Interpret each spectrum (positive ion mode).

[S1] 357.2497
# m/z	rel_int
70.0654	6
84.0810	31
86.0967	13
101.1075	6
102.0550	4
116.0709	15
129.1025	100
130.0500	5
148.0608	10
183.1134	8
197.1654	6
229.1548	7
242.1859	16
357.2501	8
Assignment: [M+H]+ of C17H32N4O4; a weak lead is Lys-Leu-Pro, CC(C)CC(NC(=O)C(N)CCCCN)C(=O)N1CCCC1C(=O)O or something close to it. Likely class: Carboxylic acids and derivatives. Estimated probability 0.51. tR 0.8 min.
Annotated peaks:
- 70.0654 C4H8N+
- 84.0810 C5H10N+
- 86.0967 C5H12N+
- 101.1075 C5H13N2+
- 102.0550 C4H8NO2+
- 116.0709 C5H10NO2+
- 129.1025 C6H13N2O+
- 130.0500 C5H8NO3+
- 148.0608 C5H10NO4+
- 183.1134 C9H15N2O2+ loss of C8H18N2O2
- 197.1654 C11H21N2O+ loss of C6H12N2O3
- 229.1548 C11H21N2O3+ loss of C6H12N2O
- 242.1859 C12H24N3O2+ loss of C5H9NO2
- 357.2501 C17H33N4O4+ (precursor)
Chance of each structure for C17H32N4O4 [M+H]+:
- Lys-Leu-Pro, CC(C)CC(NC(=O)C(N)CCCCN)C(=O)N1CCCC1C(=O)O, p=22%
- Lys-Ile-Pro, CCC(C)C(NC(=O)C(N)CCCCN)C(=O)N1CCCC1C(=O)O, p=15%
- other, p=63%

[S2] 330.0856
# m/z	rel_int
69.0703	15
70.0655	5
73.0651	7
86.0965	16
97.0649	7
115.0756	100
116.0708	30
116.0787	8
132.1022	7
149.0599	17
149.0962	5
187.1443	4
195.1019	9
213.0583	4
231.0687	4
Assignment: Ion formula probably C10H20NO9S+. This ion alone may not settle the call. Estimated probability 0.84. tR 1.0 min.
Annotated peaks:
- 69.0703 C5H9+
- 73.0651 C4H9O+
- 97.0649 C6H9O+
- 115.0756 C6H11O2+
- 149.0599 C9H9O2+ loss of CH11NO7S
- 149.0962 C10H13O+ loss of H7NO8S

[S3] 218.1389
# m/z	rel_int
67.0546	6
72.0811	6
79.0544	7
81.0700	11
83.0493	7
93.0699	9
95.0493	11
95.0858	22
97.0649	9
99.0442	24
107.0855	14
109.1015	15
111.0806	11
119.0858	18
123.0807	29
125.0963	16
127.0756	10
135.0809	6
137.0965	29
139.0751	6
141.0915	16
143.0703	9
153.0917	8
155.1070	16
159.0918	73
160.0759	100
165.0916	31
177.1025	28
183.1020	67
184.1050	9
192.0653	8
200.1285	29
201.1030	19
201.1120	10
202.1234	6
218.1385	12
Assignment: Ion formula C10H20NO4+; adduct and structure open. Estimated probability 0.98. tR 2.5 min.
Annotated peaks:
- 67.0546 C5H7+ loss of C5H13NO4
- 79.0544 C6H7+ loss of C4H13NO4
- 81.0700 C6H9+ loss of C4H11NO4
- 83.0493 C5H7O+ loss of C5H13NO3
- 93.0699 C7H9+ loss of C3H11NO4
- 95.0493 C6H7O+ loss of C4H13NO3
- 95.0858 C7H11+ loss of C3H9NO4
- 97.0649 C6H9O+ loss of C4H11NO3
- 99.0442 C5H7O2+ loss of C5H13NO2
- 107.0855 C8H11+ loss of C2H9NO4
- 109.1015 C8H13+ loss of C2H7NO4
- 111.0806 C7H11O+ loss of C3H9NO3
- 119.0858 C9H11+ loss of CH9NO4
- 123.0807 C8H11O+ loss of C2H9NO3
- 125.0963 C8H13O+ loss of C2H7NO3
- 127.0756 C7H11O2+ loss of C3H9NO2
- 135.0809 C9H11O+ loss of CH9NO3
- 137.0965 C9H13O+ loss of CH7NO3
- 139.0751 C8H11O2+ loss of C2H9NO2
- 141.0915 C8H13O2+ loss of C2H7NO2
- 143.0703 C7H11O3+ loss of C3H9NO
- 153.0917 C9H13O2+ loss of CH7NO2
- 155.1070 C9H15O2+ loss of CH5NO2
- 165.0916 C10H13O2+ loss of 2 H2O + NH3
- 183.1020 C10H15O3+ loss of H2O + NH3
- 200.1285 C10H18NO3+ loss of H2O
- 201.1120 C10H17O4+ loss of NH3
- 218.1385 C10H20NO4+ (precursor)

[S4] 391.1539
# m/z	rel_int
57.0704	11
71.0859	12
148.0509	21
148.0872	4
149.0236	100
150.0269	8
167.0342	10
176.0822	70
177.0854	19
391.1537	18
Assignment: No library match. Formula: undetermined. Fragments with one fitting formula: 71.0859 C5H11+, 57.0704 C4H9+. tR 2.7 min.

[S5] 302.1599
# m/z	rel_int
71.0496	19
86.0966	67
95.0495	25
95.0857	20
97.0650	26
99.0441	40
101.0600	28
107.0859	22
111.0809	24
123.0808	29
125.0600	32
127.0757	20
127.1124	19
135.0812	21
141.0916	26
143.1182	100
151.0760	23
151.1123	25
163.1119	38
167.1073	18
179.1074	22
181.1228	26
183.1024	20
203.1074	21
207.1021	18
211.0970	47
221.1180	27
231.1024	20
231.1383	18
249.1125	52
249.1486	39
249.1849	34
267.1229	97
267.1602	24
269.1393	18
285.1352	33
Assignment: Ion formula C14H24NO6+; adduct and structure open. Estimated probability 0.99. tR 2.7 min.
Annotated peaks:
- 71.0496 C4H7O+
- 95.0495 C6H7O+
- 95.0857 C7H11+
- 97.0650 C6H9O+
- 99.0441 C5H7O2+
- 101.0600 C5H9O2+
- 107.0859 C8H11+ loss of C6H13NO6
- 111.0809 C7H11O+ loss of C7H13NO5
- 123.0808 C8H11O+ loss of C6H13NO5
- 125.0600 C7H9O2+ loss of C7H15NO4
- 127.0757 C7H11O2+ loss of C7H13NO4
- 127.1124 C8H15O+ loss of C6H9NO5
- 135.0812 C9H11O+ loss of C5H13NO5
- 141.0916 C8H13O2+ loss of C6H11NO4
- 151.0760 C9H11O2+ loss of C5H13NO4
- 151.1123 C10H15O+ loss of C4H9NO5
- 163.1119 C11H15O+ loss of C3H9NO5
- 167.1073 C10H15O2+ loss of C4H9NO4
- 179.1074 C11H15O2+ loss of C3H9NO4
- 181.1228 C11H17O2+ loss of C3H7NO4
- 183.1024 C10H15O3+ loss of C4H9NO3
- 203.1074 C13H15O2+ loss of CH9NO4
- 207.1021 C12H15O3+ loss of C2H9NO3
- 211.0970 C11H15O4+ loss of C3H9NO2
- 221.1180 C13H17O3+ loss of CH7NO3
- 231.1024 C14H15O3+ loss of H9NO3
- 249.1125 C14H17O4+ loss of 2 H2O + NH3
- 267.1229 C14H19O5+ loss of H2O + NH3

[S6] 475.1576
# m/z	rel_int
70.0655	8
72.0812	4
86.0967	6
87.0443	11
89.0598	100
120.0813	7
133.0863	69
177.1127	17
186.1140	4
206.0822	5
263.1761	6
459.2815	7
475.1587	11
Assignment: Ion formula probably C22H28NaO10+. Estimated probability 0.61. tR 2.7 min.
Annotated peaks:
- 87.0443 C4H7O2+
- 89.0598 C4H9O2+
- 133.0863 C6H13O3+
- 177.1127 C8H17O4+
- 475.1587 C22H28NaO10+ (precursor)

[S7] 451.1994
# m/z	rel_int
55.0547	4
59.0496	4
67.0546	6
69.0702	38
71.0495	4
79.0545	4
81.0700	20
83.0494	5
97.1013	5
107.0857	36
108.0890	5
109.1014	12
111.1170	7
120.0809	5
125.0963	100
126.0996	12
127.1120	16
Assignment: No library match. Formula: undetermined. Fragments with one fitting formula: 127.1120 C8H15O+, 125.0963 C8H13O+, 111.1170 C8H15+, 109.1014 C8H13+, 107.0857 C8H11+, 83.0494 C5H7O+, 81.0700 C6H9+, 69.0702 C5H9+, 67.0546 C5H7+. tR 3.1 min.

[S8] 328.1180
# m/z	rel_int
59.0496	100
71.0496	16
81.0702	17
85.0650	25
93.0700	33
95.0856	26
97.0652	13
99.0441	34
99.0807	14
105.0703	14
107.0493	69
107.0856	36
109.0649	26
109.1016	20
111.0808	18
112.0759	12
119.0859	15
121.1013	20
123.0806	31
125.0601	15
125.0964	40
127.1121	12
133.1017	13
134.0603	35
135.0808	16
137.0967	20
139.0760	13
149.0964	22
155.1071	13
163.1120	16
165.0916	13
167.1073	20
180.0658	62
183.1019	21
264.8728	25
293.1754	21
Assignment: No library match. Formula candidates: C18H18NO5+ 0.83. Under C18H18NO5+: main product ions: 180.0658 C9H10NO3+, 165.0916 C10H13O2+, 149.0964 C10H13O+, 139.0760 C8H11O2+, 137.0967 C9H13O+, 135.0808 C9H11O+, 134.0603 C8H8NO+, 133.1017 C10H13+, 125.0964 C8H13O+, 125.0601 C7H9O2+, 123.0806 C8H11O+, 121.1013 C9H13+, 119.0859 C9H11+, 112.0759 C6H10NO+, 111.0808 C7H11O+, 109.1016 C8H13+, 109.0649 C7H9O+, 107.0856 C8H11+, 107.0493 C7H7O+, 105.0703 C8H9+, 99.0807 C6H11O+, 99.0441 C5H7O2+, 97.0652 C6H9O+, 95.0856 C7H11+, 93.0700 C7H9+, 85.0650 C5H9O+, 81.0702 C6H9+, 71.0496 C4H7O+, 59.0496 C3H7O+. tR 3.2 min.

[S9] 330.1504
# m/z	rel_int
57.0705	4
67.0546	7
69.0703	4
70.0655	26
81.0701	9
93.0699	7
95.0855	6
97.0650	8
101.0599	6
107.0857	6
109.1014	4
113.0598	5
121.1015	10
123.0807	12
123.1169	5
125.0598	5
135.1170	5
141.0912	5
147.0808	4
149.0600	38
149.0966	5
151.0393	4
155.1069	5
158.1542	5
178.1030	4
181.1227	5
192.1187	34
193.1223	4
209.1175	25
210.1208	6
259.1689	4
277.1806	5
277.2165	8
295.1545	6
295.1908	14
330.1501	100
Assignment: Tentatively Paroxetine, Fc1ccc(C2CCNCC2COc2ccc3c(c2)OCO3)cc1 (C19H20FNO3, [M+H]+). Likely class: Piperidines. Estimated probability 0.61. tR 3.7 min.
Annotated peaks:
- 57.0705 C4H9+
- 67.0546 C5H7+
- 69.0703 C5H9+
- 70.0655 C4H8N+
- 81.0701 C6H9+
- 93.0699 C7H9+
- 95.0855 C7H11+
- 97.0650 C6H9O+
- 101.0599 C5H9O2+
- 107.0857 C8H11+
- 109.1014 C8H13+
- 113.0598 C6H9O2+
- 121.1015 C9H13+
- 123.0807 C8H11O+
- 123.1169 C9H15+
- 125.0598 C7H9O2+
- 135.1170 C10H15+ loss of C9H6FNO3
- 141.0912 C8H13O2+ loss of C11H8FNO
- 147.0808 C10H11O+ loss of C9H10FNO2
- 149.0600 C9H9O2+ loss of C10H12FNO
- 151.0393 C8H7O3+ loss of C11H14FN
- 155.1069 C9H15O2+ loss of C10H6FNO
- 178.1030 C11H13FN+ loss of C8H8O3
- 181.1227 C11H17O2+ loss of C8H4FNO
- 192.1187 C12H15FN+ loss of C7H6O3
- 209.1175 C12H17O3+ loss of C7H4FN
- 330.1501 C19H21FNO3+ (precursor)
Chance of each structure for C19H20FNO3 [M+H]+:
- Paroxetine, Fc1ccc(C2CCNCC2COc2ccc3c(c2)OCO3)cc1, p=61%
- other, p=39%

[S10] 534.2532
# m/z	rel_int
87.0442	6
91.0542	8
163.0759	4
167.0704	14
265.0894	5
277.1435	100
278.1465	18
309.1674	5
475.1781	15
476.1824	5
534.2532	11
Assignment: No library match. Formula: undetermined. Fragments with one fitting formula: 91.0542 C7H7+, 87.0442 C4H7O2+. tR 4.0 min.

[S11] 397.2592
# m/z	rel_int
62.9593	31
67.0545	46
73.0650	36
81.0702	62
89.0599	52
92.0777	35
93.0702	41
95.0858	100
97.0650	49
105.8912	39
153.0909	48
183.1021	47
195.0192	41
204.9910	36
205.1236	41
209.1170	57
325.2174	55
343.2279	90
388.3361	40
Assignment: Ion formula probably C22H37O6+. Estimated probability 0.81. tR 4.3 min.
Annotated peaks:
- 67.0545 C5H7+
- 73.0650 C4H9O+
- 81.0702 C6H9+
- 93.0702 C7H9+
- 95.0858 C7H11+
- 97.0650 C6H9O+
- 153.0909 C9H13O2+
- 183.1021 C10H15O3+
- 205.1236 C13H17O2+ loss of C9H20O4
- 209.1170 C12H17O3+ loss of C10H20O3
- 325.2174 C22H29O2+ loss of H8O4
- 343.2279 C22H31O3+ loss of 3 H2O
Chance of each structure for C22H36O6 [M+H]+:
- Rollicosin, CC1C=C(CC(O)CCCCCCCCCCC(O)C2CCC(=O)O2)C(=O)O1, p=12%
- other, p=88%

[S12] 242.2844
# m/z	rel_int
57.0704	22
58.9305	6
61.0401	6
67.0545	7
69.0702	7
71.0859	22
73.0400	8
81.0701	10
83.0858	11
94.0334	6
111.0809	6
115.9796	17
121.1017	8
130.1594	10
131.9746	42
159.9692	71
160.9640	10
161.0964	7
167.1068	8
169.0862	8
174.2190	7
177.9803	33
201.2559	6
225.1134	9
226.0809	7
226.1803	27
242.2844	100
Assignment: Ion formula probably C16H36N+. tR 4.7 min.

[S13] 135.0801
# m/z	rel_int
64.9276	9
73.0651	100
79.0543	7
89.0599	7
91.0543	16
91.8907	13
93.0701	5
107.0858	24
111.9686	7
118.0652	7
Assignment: Ion formula C9H11O+; adduct and structure open. tR 4.8 min.

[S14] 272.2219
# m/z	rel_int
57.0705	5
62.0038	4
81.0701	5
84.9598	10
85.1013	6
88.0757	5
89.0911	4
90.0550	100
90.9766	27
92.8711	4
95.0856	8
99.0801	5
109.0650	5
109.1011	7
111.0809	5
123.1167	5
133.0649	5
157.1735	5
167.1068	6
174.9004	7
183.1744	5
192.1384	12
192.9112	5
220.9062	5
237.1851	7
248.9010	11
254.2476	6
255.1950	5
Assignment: Ion C15H30NO3+, likely [M+H]+ of C15H29NO3; structure open. Likely class: Carboxylic acids and derivatives. Estimated probability 0.83. tR 5.3 min.
Annotated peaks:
- 57.0705 C4H9+
- 81.0701 C6H9+ loss of C9H21NO3
- 85.1013 C6H13+ loss of C9H17NO3
- 88.0757 C4H10NO+ loss of C11H20O2
- 90.0550 C3H8NO2+ loss of C12H22O
- 95.0856 C7H11+ loss of C8H19NO3
- 99.0801 C6H11O+ loss of C9H19NO2
- 109.0650 C7H9O+ loss of C8H21NO2
- 109.1011 C8H13+ loss of C7H17NO3
- 111.0809 C7H11O+ loss of C8H19NO2
- 123.1167 C9H15+ loss of C6H15NO3
- 133.0649 C9H9O+ loss of C6H21NO2
- 183.1744 C12H23O+ loss of C3H7NO2
- 192.1384 C12H18NO+ loss of C3H12O2
- 237.1851 C15H25O2+ loss of H2O + NH3
- 255.1950 C15H27O3+ loss of NH3
Chance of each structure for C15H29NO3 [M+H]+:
- 2-(dodecanoylamino)propanoic acid, CCCCCCCCCCCC(=O)NC(C)C(=O)O, p=9%
- N-Dodecanoyl-N-methylglycine, CCCCCCCCCCCC(=O)N(C)CC(=O)O, p=5%
- other, p=86%

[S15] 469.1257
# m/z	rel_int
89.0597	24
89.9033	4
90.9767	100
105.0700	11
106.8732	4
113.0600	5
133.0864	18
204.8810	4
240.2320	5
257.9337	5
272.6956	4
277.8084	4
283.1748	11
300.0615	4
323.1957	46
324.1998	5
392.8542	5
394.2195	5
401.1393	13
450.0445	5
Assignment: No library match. Formula: undetermined. Fragments with one fitting formula: 133.0864 C6H13O3+, 105.0700 C8H9+, 89.0597 C4H9O2+. tR 6.4 min.

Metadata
Source: Homo sapiens
MS platform: Q Exactive
Study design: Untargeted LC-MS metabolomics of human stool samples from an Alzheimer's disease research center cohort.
Sample metadata: material: stool
Study: U19 Stanford ADRC Samples
